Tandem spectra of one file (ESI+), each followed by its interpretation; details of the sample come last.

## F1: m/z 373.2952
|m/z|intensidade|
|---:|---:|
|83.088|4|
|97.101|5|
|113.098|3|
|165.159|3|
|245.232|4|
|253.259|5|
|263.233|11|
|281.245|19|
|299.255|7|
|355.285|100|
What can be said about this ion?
Tentatively the lipid MG 18:1;O (C21H40O5, [M+H]+). This scan alone may not settle the call. Elutes at 1.3 min.
Fragment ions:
- 97.101 C7H13+
- 355.285 C21H39O4+ (loss of H2O)

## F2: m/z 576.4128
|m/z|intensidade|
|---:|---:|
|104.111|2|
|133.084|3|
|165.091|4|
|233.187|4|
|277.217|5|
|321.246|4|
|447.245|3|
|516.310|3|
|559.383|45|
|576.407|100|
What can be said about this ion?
C30H58NO9+; most likely C30H54O9 as [M+NH4]+. No structure assigned. This scan alone may not settle the call. Elutes at 1.2 min.
Structure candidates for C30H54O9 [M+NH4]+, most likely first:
- 40% Anapoe-X-114, CC(C)(C)CC(C)(C)c1ccc(OCCOCCOCCOCCOCCOCCOCCOCCO)cc1
- 26% CCCCCCCCc1ccc(OCCOCCOCCOCCOCCOCCOCCOCCO)cc1
- 34% none of these
Fragment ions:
- 165.091 C10H13O2+
- 277.217 C18H29O2+
- 559.383 C30H55O9+ (loss of NH3)
- 576.407 C30H58NO9+ precursor

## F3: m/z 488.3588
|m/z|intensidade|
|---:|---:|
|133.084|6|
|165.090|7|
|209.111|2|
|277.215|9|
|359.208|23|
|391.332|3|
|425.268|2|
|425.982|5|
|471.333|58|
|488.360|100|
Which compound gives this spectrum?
C26H50NO7+; most likely C26H46O7 as [M+NH4]+. No structure assigned. Likely class: Benzene and substituted derivatives. This scan alone may not settle the call. Elutes at 1.2 min.
Structure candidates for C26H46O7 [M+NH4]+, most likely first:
- 47% CC(C)(C)CC(C)(C)c1ccc(OCCOCCOCCOCCOCCOCCO)cc1
- 53% none of these
Fragment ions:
- 359.208 C18H31O7+ (loss of C8H19N)
- 471.333 C26H47O7+ (loss of NH3)
- 488.360 C26H50NO7+ precursor

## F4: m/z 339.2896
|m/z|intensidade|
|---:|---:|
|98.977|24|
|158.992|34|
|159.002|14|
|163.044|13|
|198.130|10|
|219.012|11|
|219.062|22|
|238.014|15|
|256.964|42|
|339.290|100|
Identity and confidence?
Best ion formula, uncertain: C21H39O3+. This ion alone may not settle the call. Elutes at 1.3 min.

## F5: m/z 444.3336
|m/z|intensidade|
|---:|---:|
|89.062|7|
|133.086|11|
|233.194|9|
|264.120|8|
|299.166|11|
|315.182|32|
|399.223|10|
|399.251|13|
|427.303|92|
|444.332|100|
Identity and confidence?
[M+NH4]+ of C24H42O6; best candidate, uncertain: CC(C)(C)CC(C)(C)c1ccc(OCCOCCOCCOCCOCCO)cc1. Likely class: Benzene and substituted derivatives. This scan alone may not settle the call. Elutes at 1.3 min.
Structure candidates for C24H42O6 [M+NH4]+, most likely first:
- 70% CC(C)(C)CC(C)(C)c1ccc(OCCOCCOCCOCCOCCO)cc1
- 3% CCCCCC(C)(C)c1ccc(OCCOCCOCCOCCOCCO)cc1
- 27% none of these
Fragment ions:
- 315.182 C16H27O6+ (loss of C8H19N)
- 427.303 C24H43O6+ (loss of NH3)
- 444.332 C24H46NO6+ precursor

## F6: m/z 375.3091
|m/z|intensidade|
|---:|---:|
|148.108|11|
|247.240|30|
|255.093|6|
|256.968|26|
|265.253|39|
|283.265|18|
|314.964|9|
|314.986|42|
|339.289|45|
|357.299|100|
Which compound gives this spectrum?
Best ion formula, uncertain: C21H43O5+. This ion alone may not settle the call. Elutes at 1.3 min.
Fragment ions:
- 265.253 C18H33O+ (loss of C3H10O4)
- 283.265 C18H35O2+ (loss of C3H8O3)
- 339.289 C21H39O3+ (loss of 2 H2O)
- 357.299 C21H41O4+ (loss of H2O)

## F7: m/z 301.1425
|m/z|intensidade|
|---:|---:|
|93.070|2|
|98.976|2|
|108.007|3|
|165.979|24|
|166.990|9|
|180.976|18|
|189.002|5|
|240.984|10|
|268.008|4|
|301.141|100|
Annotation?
Best ion formula, uncertain: C16H22NaO4+. Elutes at 1.3 min.

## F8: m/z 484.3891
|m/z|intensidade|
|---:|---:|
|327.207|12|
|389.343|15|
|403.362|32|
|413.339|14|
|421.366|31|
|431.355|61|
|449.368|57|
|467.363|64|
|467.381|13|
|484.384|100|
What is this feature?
Losses from the precursor: NH3 to 467.363. Elutes at 1.2 min.

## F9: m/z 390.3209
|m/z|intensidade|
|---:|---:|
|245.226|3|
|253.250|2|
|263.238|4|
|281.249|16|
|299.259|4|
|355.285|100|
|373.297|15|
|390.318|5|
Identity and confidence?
C21H44NO5+; most likely C21H40O5 as [M+NH4]+. No structure assigned. Likely class: Glycerolipids. Elutes at 1.3 min.
Fragment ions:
- 281.249 C18H33O2+ (loss of C3H11NO3)
- 299.259 C18H35O3+ (loss of C3H9NO2)
- 355.285 C21H39O4+ (loss of H2O + NH3)
- 373.297 C21H41O5+ (loss of NH3)
- 390.318 C21H44NO5+ precursor

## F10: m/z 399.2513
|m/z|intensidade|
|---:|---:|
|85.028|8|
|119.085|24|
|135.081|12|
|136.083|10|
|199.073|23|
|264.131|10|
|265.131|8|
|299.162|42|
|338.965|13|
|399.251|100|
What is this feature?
[M+H]+ of C18H39O7P, probably Tri(butoxyethyl)phosphate, CCCCOCCOP(=O)(OCCOCCCC)OCCOCCCC. Likely class: Organic phosphoric acids and derivatives. Elutes at 1.2 min.
Structure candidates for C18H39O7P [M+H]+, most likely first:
- 80% Tri(butoxyethyl)phosphate, CCCCOCCOP(=O)(OCCOCCCC)OCCOCCCC
- 20% none of these
Fragment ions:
- 85.028 C4H5O2+
- 119.085 C9H11+
- 135.081 C9H11O+
- 199.073 C6H16O5P+
- 299.162 C12H28O6P+ (loss of C6H12O)
- 399.251 C18H40O7P+ precursor

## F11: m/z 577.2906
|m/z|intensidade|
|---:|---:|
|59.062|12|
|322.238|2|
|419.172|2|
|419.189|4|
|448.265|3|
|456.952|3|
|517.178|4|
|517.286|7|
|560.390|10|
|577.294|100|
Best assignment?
Best ion formula, uncertain: C29H47NaO8P+. This ion alone may not settle the call. Elutes at 1.2 min.

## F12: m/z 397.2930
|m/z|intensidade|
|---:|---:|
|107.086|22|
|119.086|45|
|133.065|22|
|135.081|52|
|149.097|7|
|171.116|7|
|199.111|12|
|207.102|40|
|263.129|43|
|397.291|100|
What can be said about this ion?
Small ions: 119.086 C9H11+, 107.086 C8H11+. Elutes at 1.3 min.

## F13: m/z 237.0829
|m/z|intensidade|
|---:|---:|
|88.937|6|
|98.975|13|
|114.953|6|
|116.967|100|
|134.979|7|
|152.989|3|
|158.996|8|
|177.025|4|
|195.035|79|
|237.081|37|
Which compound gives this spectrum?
Probably not a sample metabolite as such: calcium adduct ion, CaC8H21O3S+. Elutes at 1.2 min.

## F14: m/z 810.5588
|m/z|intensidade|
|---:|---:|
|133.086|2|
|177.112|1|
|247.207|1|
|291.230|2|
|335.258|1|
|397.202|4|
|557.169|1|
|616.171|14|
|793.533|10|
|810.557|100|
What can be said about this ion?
Best ion formula, uncertain: C41H80NO14+. This scan alone may not settle the call. Elutes at 1.3 min.

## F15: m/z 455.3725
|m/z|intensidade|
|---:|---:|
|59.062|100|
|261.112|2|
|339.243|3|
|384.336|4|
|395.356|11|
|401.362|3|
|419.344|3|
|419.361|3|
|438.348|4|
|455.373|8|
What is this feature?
Best ion formula, uncertain: C27H51O5+. This ion alone may not settle the call. Some main peaks are unassigned, so the spectrum may be mixed. Elutes at 1.3 min.

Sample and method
Sample origin: Homo sapiens
Study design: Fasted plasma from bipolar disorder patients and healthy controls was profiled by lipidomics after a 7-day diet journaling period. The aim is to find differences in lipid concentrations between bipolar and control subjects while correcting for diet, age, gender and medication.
Run details: clinical group: bipolar disorder (type I); material: fasted plasma; method: positive mode QTOF
Title: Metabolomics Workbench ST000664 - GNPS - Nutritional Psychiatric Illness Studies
